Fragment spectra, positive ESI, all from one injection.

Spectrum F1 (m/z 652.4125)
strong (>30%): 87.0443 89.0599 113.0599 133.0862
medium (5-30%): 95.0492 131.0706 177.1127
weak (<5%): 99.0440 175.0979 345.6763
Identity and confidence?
Fragments with one fitting formula: 133.0862 C6H13O3+, 131.0706 C6H11O3+, 113.0599 C6H9O2+, 95.0492 C6H7O+, 89.0599 C4H9O2+, 87.0443 C4H7O2+. Often a marker: 133.0862 (polyethylene glycol unit), 89.0599 (polyethylene glycol unit); isomers are possible. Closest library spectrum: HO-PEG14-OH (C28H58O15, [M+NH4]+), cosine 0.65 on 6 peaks; too weak to name it. Retention time: 322 s.

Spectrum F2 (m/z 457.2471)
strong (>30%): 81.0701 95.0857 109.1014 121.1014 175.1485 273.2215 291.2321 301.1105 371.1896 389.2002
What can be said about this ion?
Fragments with one fitting formula: 121.1014 C9H13+, 109.1014 C8H13+, 95.0857 C7H11+, 81.0701 C6H9+. Retention time: 314 s.

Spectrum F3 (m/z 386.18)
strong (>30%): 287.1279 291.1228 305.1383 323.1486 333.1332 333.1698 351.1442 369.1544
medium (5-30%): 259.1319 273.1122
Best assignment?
Unassigned. Retention time: 317 s.

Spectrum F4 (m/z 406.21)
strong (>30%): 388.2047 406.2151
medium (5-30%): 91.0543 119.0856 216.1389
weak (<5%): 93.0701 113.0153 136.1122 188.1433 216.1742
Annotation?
Fragments with one fitting formula: 136.1122 C9H14N+, 119.0856 C9H11+, 93.0701 C7H9+, 91.0543 C7H7+. Retention time: 330 s.

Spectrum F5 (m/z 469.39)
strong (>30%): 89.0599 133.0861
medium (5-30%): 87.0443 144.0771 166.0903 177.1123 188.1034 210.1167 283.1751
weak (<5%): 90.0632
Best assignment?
Fragments with one fitting formula: 144.0771 C5H10N3O2+, 133.0861 C6H13O3+, 89.0599 C4H9O2+, 87.0443 C4H7O2+. Often a marker: 133.0861 (polyethylene glycol unit), 89.0599 (polyethylene glycol unit); isomers are possible. Retention time: 322 s.

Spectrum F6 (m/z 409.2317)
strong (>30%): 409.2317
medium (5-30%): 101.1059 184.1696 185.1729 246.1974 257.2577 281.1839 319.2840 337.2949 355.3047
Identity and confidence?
Unassigned. Retention time: 322 s.

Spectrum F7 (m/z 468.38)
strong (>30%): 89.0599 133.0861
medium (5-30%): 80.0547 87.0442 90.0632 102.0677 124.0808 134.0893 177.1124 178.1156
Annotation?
Fragments with one fitting formula: 133.0861 C6H13O3+, 89.0599 C4H9O2+, 87.0442 C4H7O2+. Often a marker: 133.0861 (polyethylene glycol unit), 89.0599 (polyethylene glycol unit); isomers are possible. Retention time: 323 s.

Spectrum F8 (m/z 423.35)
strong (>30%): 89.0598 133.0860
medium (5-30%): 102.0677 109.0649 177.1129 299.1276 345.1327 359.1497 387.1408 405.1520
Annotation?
Fragments with one fitting formula: 133.0860 C6H13O3+, 109.0649 C7H9O+, 89.0598 C4H9O2+. Often a marker: 133.0860 (polyethylene glycol unit), 89.0598 (polyethylene glycol unit); isomers are possible. Retention time: 316 s.

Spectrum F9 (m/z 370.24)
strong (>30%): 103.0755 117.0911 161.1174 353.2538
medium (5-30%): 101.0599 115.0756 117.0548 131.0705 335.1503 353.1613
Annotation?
Fragments with one fitting formula: 161.1174 C8H17O3+, 131.0705 C6H11O3+, 117.0911 C6H13O2+, 117.0548 C5H9O3+, 115.0756 C6H11O2+, 103.0755 C5H11O2+, 101.0599 C5H9O2+. Retention time: 331 s.

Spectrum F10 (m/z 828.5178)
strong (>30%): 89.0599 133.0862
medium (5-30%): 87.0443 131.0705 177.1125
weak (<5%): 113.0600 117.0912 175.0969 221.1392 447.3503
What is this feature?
Fragments with one fitting formula: 133.0862 C6H13O3+, 131.0705 C6H11O3+, 89.0599 C4H9O2+, 87.0443 C4H7O2+. Often a marker: 133.0862 (polyethylene glycol unit), 89.0599 (polyethylene glycol unit); isomers are possible. Retention time: 313 s.

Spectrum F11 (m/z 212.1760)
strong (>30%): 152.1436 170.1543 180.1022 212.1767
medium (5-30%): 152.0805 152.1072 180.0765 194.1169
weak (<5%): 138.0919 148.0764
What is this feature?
Fragments with one fitting formula: 170.1543 C10H20NO+, 152.1436 C10H18N+, 152.1072 C9H14NO+. Retention time: 312 s.

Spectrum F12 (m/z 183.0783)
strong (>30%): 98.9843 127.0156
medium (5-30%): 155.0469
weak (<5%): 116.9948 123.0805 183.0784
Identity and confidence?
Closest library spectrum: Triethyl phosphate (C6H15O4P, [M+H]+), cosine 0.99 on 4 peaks; too weak to name it. Retention time: 321 s.

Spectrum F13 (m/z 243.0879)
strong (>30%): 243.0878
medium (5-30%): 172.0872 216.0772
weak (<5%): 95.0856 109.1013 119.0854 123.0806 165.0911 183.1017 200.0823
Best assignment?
Fragments with one fitting formula: 172.0872 C10H10N3+, 123.0806 C8H11O+, 119.0854 C9H11+, 109.1013 C8H13+, 95.0856 C7H11+. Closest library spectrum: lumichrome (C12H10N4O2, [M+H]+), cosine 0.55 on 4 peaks; too weak to name it. Retention time: 316 s.

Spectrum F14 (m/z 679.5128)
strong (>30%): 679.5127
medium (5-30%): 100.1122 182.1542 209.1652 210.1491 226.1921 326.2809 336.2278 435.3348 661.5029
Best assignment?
Fragments with one fitting formula: 100.1122 C6H14N+. Retention time: 325 s.

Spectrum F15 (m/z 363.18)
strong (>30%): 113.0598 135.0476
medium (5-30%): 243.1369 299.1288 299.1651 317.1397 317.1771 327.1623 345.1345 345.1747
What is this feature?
Fragments with one fitting formula: 113.0598 C6H9O2+. Retention time: 316 s.

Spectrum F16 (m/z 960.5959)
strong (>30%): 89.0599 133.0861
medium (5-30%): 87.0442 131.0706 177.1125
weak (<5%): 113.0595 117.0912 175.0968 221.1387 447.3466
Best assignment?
Fragments with one fitting formula: 133.0861 C6H13O3+, 131.0706 C6H11O3+, 89.0599 C4H9O2+, 87.0442 C4H7O2+. Often a marker: 133.0861 (polyethylene glycol unit), 89.0599 (polyethylene glycol unit); isomers are possible. Retention time: 329 s.

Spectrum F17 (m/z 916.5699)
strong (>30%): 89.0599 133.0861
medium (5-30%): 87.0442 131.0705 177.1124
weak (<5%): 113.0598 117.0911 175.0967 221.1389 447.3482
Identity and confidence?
Fragments with one fitting formula: 133.0861 C6H13O3+, 131.0705 C6H11O3+, 89.0599 C4H9O2+, 87.0442 C4H7O2+. Often a marker: 133.0861 (polyethylene glycol unit), 89.0599 (polyethylene glycol unit); isomers are possible. Retention time: 323 s.

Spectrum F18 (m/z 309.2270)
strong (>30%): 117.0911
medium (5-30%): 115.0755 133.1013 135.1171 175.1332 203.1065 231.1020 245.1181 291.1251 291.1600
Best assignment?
Fragments with one fitting formula: 117.0911 C6H13O2+. Retention time: 331 s.

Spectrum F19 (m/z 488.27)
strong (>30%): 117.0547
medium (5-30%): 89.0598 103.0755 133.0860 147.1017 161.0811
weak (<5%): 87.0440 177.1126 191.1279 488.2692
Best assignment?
Fragments with one fitting formula: 161.0811 C7H13O4+, 147.1017 C7H15O3+, 133.0860 C6H13O3+, 117.0547 C5H9O3+, 103.0755 C5H11O2+, 89.0598 C4H9O2+. Often a marker: 89.0598 (polyethylene glycol unit); isomers are possible. Retention time: 327 s.

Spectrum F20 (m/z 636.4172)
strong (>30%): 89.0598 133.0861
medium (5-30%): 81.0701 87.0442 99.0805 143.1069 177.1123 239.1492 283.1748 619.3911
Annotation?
Fragments with one fitting formula: 143.1069 C8H15O2+, 133.0861 C6H13O3+, 99.0805 C6H11O+, 89.0598 C4H9O2+, 87.0442 C4H7O2+, 81.0701 C6H9+. Often a marker: 133.0861 (polyethylene glycol unit), 89.0598 (polyethylene glycol unit); isomers are possible. Retention time: 329 s.

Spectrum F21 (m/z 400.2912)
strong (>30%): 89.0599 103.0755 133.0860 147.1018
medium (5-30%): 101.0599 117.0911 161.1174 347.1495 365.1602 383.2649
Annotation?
Fragments with one fitting formula: 161.1174 C8H17O3+, 147.1018 C7H15O3+, 133.0860 C6H13O3+, 117.0911 C6H13O2+, 103.0755 C5H11O2+, 101.0599 C5H9O2+, 89.0599 C4H9O2+. Often a marker: 133.0860 (polyethylene glycol unit), 89.0599 (polyethylene glycol unit); isomers are possible. Retention time: 315 s.

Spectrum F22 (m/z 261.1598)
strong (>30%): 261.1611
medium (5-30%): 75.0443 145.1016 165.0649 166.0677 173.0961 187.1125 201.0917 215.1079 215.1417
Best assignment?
Fragments with one fitting formula: 145.1016 C11H13+, 75.0443 C3H7O2+. Retention time: 318 s.

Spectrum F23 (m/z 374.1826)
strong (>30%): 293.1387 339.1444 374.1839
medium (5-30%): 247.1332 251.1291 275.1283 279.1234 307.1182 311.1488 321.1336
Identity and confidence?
Not annotated. Retention time: 312 s.

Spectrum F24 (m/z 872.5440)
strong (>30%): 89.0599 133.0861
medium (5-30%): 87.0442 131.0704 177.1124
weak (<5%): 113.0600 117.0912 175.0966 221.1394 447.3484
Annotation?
Fragments with one fitting formula: 133.0861 C6H13O3+, 131.0704 C6H11O3+, 89.0599 C4H9O2+, 87.0442 C4H7O2+. Often a marker: 133.0861 (polyethylene glycol unit), 89.0599 (polyethylene glycol unit); isomers are possible. Retention time: 319 s.

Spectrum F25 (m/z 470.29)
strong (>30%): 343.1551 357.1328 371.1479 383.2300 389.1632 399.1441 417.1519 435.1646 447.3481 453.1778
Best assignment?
No annotation. Retention time: 315 s.

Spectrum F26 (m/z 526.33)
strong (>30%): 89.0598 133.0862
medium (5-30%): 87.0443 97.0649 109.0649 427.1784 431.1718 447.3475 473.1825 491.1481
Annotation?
Fragments with one fitting formula: 133.0862 C6H13O3+, 109.0649 C7H9O+, 97.0649 C6H9O+, 89.0598 C4H9O2+, 87.0443 C4H7O2+. Often a marker: 133.0862 (polyethylene glycol unit), 89.0598 (polyethylene glycol unit); isomers are possible. Retention time: 321 s.

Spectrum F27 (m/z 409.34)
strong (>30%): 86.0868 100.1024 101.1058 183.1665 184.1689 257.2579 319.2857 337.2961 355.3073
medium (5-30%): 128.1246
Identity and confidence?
Unknown. Retention time: 324 s.

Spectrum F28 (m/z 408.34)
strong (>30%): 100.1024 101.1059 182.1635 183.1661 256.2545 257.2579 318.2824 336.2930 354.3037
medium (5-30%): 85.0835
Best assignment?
Not annotated. Retention time: 324 s.

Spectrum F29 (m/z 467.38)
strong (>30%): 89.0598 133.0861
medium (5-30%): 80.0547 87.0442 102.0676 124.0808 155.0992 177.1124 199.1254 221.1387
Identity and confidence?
Fragments with one fitting formula: 133.0861 C6H13O3+, 89.0598 C4H9O2+, 87.0442 C4H7O2+. Often a marker: 133.0861 (polyethylene glycol unit), 89.0598 (polyethylene glycol unit); isomers are possible. Retention time: 322 s.

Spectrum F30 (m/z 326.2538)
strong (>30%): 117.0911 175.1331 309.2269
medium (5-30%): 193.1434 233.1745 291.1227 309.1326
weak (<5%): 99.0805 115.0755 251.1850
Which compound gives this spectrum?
Fragments with one fitting formula: 117.0911 C6H13O2+. Retention time: 328 s.

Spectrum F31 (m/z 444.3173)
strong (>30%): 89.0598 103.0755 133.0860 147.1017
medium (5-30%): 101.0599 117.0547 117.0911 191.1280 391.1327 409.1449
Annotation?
Fragments with one fitting formula: 147.1017 C7H15O3+, 133.0860 C6H13O3+, 117.0911 C6H13O2+, 117.0547 C5H9O3+, 103.0755 C5H11O2+, 101.0599 C5H9O2+, 89.0598 C4H9O2+. Often a marker: 133.0860 (polyethylene glycol unit), 89.0598 (polyethylene glycol unit); isomers are possible. Retention time: 326 s.

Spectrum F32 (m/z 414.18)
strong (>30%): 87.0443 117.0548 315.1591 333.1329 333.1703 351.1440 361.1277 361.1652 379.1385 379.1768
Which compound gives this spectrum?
Likely metal adduct ion. Retention time: 317 s.

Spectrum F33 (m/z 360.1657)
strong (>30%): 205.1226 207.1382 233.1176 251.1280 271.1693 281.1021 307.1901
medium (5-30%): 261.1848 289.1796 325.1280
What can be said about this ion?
Not annotated. Retention time: 317 s.

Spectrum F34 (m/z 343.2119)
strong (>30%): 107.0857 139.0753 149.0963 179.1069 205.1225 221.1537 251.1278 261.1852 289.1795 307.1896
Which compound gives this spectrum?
Fragments with one fitting formula: 149.0963 C10H13O+, 107.0857 C8H11+. Retention time: 328 s.

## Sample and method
Source given for the study: environmental samples
Mass spectrometer: Q Exactive
Preparation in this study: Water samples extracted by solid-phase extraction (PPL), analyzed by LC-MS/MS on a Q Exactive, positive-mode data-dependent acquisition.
Setting: coral reef, Moorea
Extract: solid-phase extraction (PPL)
Material: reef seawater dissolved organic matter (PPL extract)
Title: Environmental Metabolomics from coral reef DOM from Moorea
